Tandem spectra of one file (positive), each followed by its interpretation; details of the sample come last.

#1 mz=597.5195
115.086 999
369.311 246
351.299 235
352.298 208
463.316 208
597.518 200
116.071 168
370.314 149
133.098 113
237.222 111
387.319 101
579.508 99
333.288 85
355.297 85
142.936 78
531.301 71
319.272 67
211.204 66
C35H69N2O5+; most likely C35H68N2O5 as [M+H]+. No structure assigned. Class: Carboxylic acids and derivatives. (p = 0.89). RT 8.4 min.
Fragment ions: m/z 115.086 C5H11N2O+; m/z 116.071 C5H10NO2+; m/z 133.098 C5H13N2O2+; m/z 211.204 C14H27O+; m/z 237.222 C16H29O+; m/z 351.299 C21H39N2O2+; m/z 355.297 C20H39N2O3+; m/z 369.311 C21H41N2O3+; m/z 579.508 C35H67N2O4+ (loss of H2O); m/z 597.518 precursor
Structure candidates for C35H68N2O5 [M+H]+, most likely first: CCCCCCCCCCCCCC(=O)OC(CCCCCCCCCCCCC)CC(=O)NC(CCCN)C(=O)O (in silico) 12%; something else 88%

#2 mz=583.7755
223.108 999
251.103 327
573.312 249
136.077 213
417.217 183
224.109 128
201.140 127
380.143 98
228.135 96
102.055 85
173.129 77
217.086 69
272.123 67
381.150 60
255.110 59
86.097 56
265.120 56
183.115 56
Fragments with one fitting formula: 102.055 C4H8NO2+, 86.097 C5H12N+. No formula scored well. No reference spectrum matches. RT 3.5 min.

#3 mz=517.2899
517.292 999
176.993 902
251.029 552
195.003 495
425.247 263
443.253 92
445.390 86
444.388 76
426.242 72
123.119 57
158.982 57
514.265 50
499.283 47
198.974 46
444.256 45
A weak lead: LPG O-18:2, C24H47O8P, [M+Na]+. (p = 0.65). RT 8.0 min.
Fragment ions: m/z 158.982 C3H5NaO4P+; m/z 176.993 C3H7NaO5P+; m/z 195.003 C3H9NaO6P+; m/z 251.029 C6H13NaO7P+; m/z 425.247 C23H38O5P+ (loss of CH9NaO3); m/z 443.253 C21H41NaO6P+ (loss of C3H6O2); m/z 517.292 precursor

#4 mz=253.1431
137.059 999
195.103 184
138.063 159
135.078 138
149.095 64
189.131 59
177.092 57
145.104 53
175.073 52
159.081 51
Tentative formulas, best first: C14H21O4+, score 0.10. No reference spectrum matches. RT 5.0 min.

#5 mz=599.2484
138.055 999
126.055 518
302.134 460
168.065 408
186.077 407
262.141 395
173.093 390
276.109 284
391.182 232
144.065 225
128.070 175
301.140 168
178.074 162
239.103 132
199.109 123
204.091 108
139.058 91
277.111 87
Fragments with one fitting formula: 144.065 C6H10NO3+, 138.055 C7H8NO2+, 126.055 C6H8NO2+. No formula scored well. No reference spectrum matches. RT 3.3 min.

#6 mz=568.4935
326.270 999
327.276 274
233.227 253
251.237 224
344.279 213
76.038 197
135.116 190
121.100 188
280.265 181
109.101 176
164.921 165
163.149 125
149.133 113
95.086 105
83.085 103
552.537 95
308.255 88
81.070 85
Tentatively CC(C)CCCCCCCCCCCC(=O)OC(CCCCCCCCCCCC(C)C)CC(=O)NCC(=O)O or a related isomer (C34H65NO5, [M+H]+). Class: Carboxylic acids and derivatives. (p = 0.52). RT 10.8 min.
Fragment ions: m/z 81.070 C6H9+; m/z 83.085 C6H11+; m/z 95.086 C7H11+; m/z 109.101 C8H13+; m/z 121.100 C9H13+; m/z 135.116 C10H15+; m/z 149.133 C11H17+; m/z 163.149 C12H19+; m/z 233.227 C17H29+; m/z 251.237 C17H31O+; m/z 326.270 C19H36NO3+; m/z 344.279 C19H38NO4+
Structure candidates for C34H65NO5 [M+H]+, most likely first: CC(C)CCCCCCCCCCCC(=O)OC(CCCCCCCCCCCC(C)C)CC(=O)NCC(=O)O 41%; something else 59%

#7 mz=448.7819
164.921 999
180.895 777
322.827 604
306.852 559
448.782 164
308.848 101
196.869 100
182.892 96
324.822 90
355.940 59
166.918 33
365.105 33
Likely inorganic or metal-containing ion. (p = 0.80). RT 0.6 min.

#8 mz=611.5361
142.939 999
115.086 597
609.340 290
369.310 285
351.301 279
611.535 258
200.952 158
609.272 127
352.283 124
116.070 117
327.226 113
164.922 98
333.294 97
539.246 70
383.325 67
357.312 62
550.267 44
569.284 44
Best ion formula, uncertain: C36H71N2O5+. RT 8.6 min.

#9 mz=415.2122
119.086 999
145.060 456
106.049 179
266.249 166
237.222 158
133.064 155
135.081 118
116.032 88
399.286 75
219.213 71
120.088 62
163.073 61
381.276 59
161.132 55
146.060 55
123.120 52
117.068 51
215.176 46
C24H31O6+; most likely C24H30O6 as [M+H]+. No structure assigned. (p = 0.82). RT 6.3 min.
Fragment ions: m/z 119.086 C9H11+; m/z 133.064 C9H9O+; m/z 161.132 C12H17+

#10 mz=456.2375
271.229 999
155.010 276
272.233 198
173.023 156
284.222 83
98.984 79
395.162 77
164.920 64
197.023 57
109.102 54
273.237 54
The ion is C19H39NO9P+. RT 5.7 min.

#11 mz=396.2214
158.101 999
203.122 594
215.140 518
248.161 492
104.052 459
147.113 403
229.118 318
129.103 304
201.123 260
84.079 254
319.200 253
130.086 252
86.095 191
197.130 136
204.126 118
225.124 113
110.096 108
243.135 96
Fragments with one fitting formula: 129.103 C6H13N2O+, 110.096 C7H12N+. No formula scored well. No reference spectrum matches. RT 3.6 min.

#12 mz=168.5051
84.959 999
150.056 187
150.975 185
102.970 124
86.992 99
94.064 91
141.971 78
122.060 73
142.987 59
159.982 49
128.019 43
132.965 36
Likely inorganic or metal-containing ion. (p = 0.65). RT 0.8 min.

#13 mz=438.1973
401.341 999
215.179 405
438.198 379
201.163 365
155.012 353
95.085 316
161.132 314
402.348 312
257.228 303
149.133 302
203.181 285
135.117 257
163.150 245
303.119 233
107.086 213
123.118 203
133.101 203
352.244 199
Fragments with one fitting formula: 161.132 C12H17+, 135.117 C10H15+, 133.101 C10H13+, 107.086 C8H11+, 95.085 C7H11+. No formula scored well. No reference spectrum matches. RT 6.3 min.

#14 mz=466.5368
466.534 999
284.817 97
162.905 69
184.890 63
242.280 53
Best ion formula, uncertain: C32H68N+. RT 9.7 min.

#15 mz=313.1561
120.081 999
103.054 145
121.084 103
Likely Phe-Phe, NC(Cc1ccccc1)C(=O)NC(Cc1ccccc1)C(=O)O or a close isomer (C18H20N2O3, [M+H]+). Class: Carboxylic acids and derivatives. (p = 0.89). RT 4.1 min.
Fragment ions: m/z 103.054 C8H7+; m/z 120.081 C8H10N+
Structure candidates for C18H20N2O3 [M+H]+, most likely first: Phe-Phe, NC(Cc1ccccc1)C(=O)NC(Cc1ccccc1)C(=O)O 89%; something else 11%

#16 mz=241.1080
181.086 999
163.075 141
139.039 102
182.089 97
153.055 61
[M+H]+ of C12H16O5; best candidate, uncertain: CMPF, CCCc1oc(CCC(=O)O)c(C(=O)O)c1C. Class: Fatty Acyls. (p = 0.68). RT 5.3 min.
Fragment ions: m/z 139.039 C7H7O3+; m/z 153.055 C8H9O3+ (loss of C4H8O2); m/z 163.075 C10H11O2+ (loss of C2H6O3); m/z 181.086 C10H13O3+ (loss of C2H4O2)
Structure candidates for C12H16O5 [M+H]+, most likely first: CMPF, CCCc1oc(CCC(=O)O)c(C(=O)O)c1C 68%; 3-methyl-5-carboxypropyl-2-furanpropanoic acid, Cc1cc(CCCC(=O)O)oc1CCC(=O)O 4%; something else 28%

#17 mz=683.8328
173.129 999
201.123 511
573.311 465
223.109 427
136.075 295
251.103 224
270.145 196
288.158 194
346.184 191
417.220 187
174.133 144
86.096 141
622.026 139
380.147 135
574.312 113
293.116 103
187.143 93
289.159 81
Fragments with one fitting formula: 86.096 C5H12N+. No formula scored well. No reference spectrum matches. RT 3.8 min.

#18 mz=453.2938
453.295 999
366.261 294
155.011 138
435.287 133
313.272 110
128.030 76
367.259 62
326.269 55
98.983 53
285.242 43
C22H42N2NaO6+; most likely C22H42N2O6 as [M+Na]+. No structure assigned. Another ion of the same compound would help confirm this. (p = 0.77). RT 6.6 min.
Fragment ions: m/z 285.242 C17H33O3+; m/z 326.269 C19H36NO3+; m/z 366.261 C19H37NNaO4+ (loss of C3H5NO2); m/z 367.259 C20H35N2O4+ (loss of C2H7NaO2); m/z 453.295 precursor

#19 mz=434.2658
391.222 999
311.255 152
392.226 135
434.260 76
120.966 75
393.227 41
A weak lead: LPE O-14:0, C19H42NO6P, [M+Na]+. (p = 0.56). RT 5.9 min.
Fragment ions: m/z 311.255 C17H36NaO3+; m/z 391.222 C17H37NaO6P+ (loss of C2H5N); m/z 434.260 precursor

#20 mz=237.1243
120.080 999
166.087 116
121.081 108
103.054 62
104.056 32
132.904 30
C12H17N2O3+; most likely C12H16N2O3 as [M+H]+. No structure assigned. Class: Carboxylic acids and derivatives. This scan alone may not settle the call. (p = 0.93). RT 3.0 min.
Fragment ions: m/z 103.054 C8H7+; m/z 120.080 C8H10N+
Structure candidates for C12H16N2O3 [M+H]+, most likely first: Ala-phe, CC(N)C(=O)NC(Cc1ccccc1)C(=O)O 28%; beta-Ala-Phe, NCCC(=O)NC(Cc1ccccc1)C(=O)O 6%; something else 66%

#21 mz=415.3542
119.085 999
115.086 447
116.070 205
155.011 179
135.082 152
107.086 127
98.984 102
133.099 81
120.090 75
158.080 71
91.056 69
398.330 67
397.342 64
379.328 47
C23H47N2O4+; most likely C23H46N2O4 as [M+H]+. No structure assigned. Class: Carboxylic acids and derivatives. This scan alone may not settle the call. (p = 0.93). RT 6.0 min.
Fragment ions: m/z 107.086 C8H11+; m/z 115.086 C5H11N2O+; m/z 116.070 C5H10NO2+; m/z 119.085 C9H11+; m/z 158.080 C7H12NO3+; m/z 397.342 C23H45N2O3+ (loss of H2O)
Structure candidates for C23H46N2O4 [M+H]+, most likely first: 3-hydroxyoctadecanoyl ornithine, CCCCCCCCCCCCCCCC(O)CC(=O)NC(CCCN)C(=O)O 18%; something else 82%

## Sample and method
Organism or sample type: Kyphosus hawaiiensis
MS platform: maXis
Preparation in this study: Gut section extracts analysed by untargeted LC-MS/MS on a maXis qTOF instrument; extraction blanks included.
This injection: treatment: mixed Sargassum and Gracilaria diet; material: hindgut; setting: farmed
Study: Kyphosid gut samples from Kona monodiet trials Feb 2020
